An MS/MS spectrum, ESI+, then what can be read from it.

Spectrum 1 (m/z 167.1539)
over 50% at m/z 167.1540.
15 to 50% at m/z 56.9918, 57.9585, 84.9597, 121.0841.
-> Ion formula probably C10H19N2+. Much of the strong signal is not assigned to this ion. Eluted at 5.9 min. Energy setting: 50.

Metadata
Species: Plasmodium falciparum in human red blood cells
Acquired on: Thermo Orbitrap Exploris 240
Sample: material: red blood cells; health: infected; time: 8 h; strain: PfD7-GFP; treatment: vehicle (DMSO); chromatography: HILIC; Atlantis Premier BEH Z-HILIC (100 x 2.1mm, 1.7um)
Data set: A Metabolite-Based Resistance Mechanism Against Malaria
